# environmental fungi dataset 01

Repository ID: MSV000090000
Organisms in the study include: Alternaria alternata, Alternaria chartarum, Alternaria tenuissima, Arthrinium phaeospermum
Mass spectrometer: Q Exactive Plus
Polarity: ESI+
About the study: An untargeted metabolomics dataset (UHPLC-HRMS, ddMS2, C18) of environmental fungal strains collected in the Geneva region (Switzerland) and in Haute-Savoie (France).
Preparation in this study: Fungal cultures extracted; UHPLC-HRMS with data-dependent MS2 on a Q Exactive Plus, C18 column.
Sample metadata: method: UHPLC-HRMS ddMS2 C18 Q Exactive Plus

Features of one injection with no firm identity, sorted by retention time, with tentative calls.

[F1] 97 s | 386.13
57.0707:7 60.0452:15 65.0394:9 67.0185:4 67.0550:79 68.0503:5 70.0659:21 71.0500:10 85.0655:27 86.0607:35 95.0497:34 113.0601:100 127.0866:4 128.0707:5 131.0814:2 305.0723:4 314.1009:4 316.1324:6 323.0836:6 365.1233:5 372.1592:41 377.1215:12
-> Fragments with one fitting formula: 128.0707 C6H10NO2+, 113.0601 C6H9O2+, 95.0497 C6H7O+, 86.0607 C4H8NO+.

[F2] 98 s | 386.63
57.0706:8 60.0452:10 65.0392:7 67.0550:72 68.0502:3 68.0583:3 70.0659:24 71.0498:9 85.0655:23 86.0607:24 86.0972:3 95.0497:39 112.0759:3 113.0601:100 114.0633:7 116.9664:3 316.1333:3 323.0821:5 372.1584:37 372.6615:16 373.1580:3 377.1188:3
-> Fragments with one fitting formula: 113.0601 C6H9O2+, 95.0497 C6H7O+, 86.0607 C4H8NO+.

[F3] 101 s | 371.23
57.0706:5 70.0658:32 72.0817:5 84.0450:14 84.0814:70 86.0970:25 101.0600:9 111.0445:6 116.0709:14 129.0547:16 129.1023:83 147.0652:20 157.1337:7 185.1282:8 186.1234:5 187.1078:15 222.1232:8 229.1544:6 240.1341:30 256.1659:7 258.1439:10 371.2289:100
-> Fragments with one fitting formula: 157.1337 C8H17N2O+, 147.0652 C6H11O4+, 129.1023 C6H13N2O+, 129.0547 C6H9O3+, 116.0709 C5H10NO2+, 111.0445 C6H7O2+, 101.0600 C5H9O2+, 86.0970 C5H12N+, 84.0814 C5H10N+, 84.0450 C4H6NO+.

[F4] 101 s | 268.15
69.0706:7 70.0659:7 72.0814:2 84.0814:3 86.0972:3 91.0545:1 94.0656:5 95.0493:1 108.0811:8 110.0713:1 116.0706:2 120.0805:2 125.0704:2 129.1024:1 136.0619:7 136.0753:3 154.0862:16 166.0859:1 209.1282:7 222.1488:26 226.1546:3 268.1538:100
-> Fragments with one fitting formula: 136.0619 C5H6N5+, 116.0706 C5H10NO2+, 108.0811 C7H10N+, 94.0656 C6H8N+, 91.0545 C7H7+, 84.0814 C5H10N+.

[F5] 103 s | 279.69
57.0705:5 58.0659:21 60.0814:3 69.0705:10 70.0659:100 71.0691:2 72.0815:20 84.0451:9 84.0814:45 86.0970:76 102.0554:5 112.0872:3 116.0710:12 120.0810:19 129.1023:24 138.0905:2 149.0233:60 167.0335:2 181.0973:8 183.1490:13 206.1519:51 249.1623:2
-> No annotation.

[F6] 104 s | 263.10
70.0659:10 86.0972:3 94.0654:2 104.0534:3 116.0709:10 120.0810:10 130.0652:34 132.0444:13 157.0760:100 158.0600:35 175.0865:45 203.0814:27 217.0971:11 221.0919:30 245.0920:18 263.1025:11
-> Fragments with one fitting formula: 120.0810 C8H10N+, 116.0709 C5H10NO2+.

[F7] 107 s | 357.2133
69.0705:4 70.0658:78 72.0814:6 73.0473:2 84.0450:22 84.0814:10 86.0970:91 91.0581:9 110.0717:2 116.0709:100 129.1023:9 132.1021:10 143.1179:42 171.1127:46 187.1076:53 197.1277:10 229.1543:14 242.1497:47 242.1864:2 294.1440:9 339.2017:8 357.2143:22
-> Fragments with one fitting formula: 171.1127 C8H15N2O2+, 143.1179 C7H15N2O+, 132.1021 C6H14NO2+, 129.1023 C6H13N2O+, 116.0709 C5H10NO2+, 86.0970 C5H12N+, 84.0814 C5H10N+, 84.0450 C4H6NO+, 72.0814 C4H10N+.

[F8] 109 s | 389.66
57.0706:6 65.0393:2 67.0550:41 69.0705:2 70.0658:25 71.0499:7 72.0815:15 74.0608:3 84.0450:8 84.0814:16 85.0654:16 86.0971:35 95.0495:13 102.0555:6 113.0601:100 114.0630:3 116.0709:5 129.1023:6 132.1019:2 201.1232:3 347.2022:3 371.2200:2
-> Fragments with one fitting formula: 129.1023 C6H13N2O+, 116.0709 C5H10NO2+, 113.0601 C6H9O2+, 102.0555 C4H8NO2+, 95.0495 C6H7O+, 86.0971 C5H12N+, 85.0654 C5H9O+, 84.0814 C5H10N+, 84.0450 C4H6NO+.

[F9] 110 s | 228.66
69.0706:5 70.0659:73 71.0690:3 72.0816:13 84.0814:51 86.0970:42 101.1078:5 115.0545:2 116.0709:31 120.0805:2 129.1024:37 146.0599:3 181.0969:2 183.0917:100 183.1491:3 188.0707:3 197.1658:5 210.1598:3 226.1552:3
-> Unassigned.

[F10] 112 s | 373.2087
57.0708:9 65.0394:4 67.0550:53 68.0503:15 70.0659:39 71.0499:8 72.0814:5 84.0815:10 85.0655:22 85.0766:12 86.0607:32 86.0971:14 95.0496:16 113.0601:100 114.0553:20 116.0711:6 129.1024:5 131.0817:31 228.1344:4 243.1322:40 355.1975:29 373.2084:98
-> Fragments with one fitting formula: 131.0817 C5H11N2O2+, 116.0711 C5H10NO2+, 114.0553 C5H8NO2+, 113.0601 C6H9O2+, 95.0496 C6H7O+, 86.0971 C5H12N+, 86.0607 C4H8NO+, 85.0766 C4H9N2+.

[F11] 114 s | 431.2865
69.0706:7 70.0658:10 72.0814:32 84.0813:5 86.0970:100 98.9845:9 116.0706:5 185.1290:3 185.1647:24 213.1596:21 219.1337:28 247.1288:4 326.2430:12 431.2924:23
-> Fragments with one fitting formula: 116.0706 C5H10NO2+, 86.0970 C5H12N+.

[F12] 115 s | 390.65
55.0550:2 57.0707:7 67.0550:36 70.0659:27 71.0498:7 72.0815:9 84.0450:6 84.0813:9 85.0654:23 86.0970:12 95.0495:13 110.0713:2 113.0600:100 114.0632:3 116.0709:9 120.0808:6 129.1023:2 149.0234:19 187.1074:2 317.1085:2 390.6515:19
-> Fragments with one fitting formula: 120.0808 C8H10N+, 116.0709 C5H10NO2+, 113.0600 C6H9O2+, 95.0495 C6H7O+, 86.0970 C5H12N+, 85.0654 C5H9O+, 84.0813 C5H10N+, 84.0450 C4H6NO+.

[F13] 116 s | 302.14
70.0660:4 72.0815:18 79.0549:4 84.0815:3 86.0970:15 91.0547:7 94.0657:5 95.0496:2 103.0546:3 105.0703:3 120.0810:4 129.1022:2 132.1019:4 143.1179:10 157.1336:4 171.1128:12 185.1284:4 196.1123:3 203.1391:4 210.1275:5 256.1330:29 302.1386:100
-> Fragments with one fitting formula: 132.1019 C6H14NO2+, 120.0810 C8H10N+, 105.0703 C8H9+, 103.0546 C8H7+, 95.0496 C6H7O+, 94.0657 C6H8N+, 91.0547 C7H7+, 86.0970 C5H12N+, 79.0549 C6H7+.

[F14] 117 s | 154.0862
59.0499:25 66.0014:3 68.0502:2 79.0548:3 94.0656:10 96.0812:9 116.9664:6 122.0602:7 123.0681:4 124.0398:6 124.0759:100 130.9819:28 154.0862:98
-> Fragments with one fitting formula: 124.0759 C7H10NO+, 124.0398 C6H6NO2+, 122.0602 C7H8NO+, 96.0812 C6H10N+, 94.0656 C6H8N+.

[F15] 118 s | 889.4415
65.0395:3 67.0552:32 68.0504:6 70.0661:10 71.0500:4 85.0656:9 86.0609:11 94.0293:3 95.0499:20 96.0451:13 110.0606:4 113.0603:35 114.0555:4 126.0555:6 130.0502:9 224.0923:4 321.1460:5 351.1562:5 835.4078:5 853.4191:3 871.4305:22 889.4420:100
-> Fragments with one fitting formula: 130.0502 C5H8NO3+, 126.0555 C6H8NO2+, 114.0555 C5H8NO2+, 113.0603 C6H9O2+, 110.0606 C6H8NO+, 94.0293 C5H4NO+.
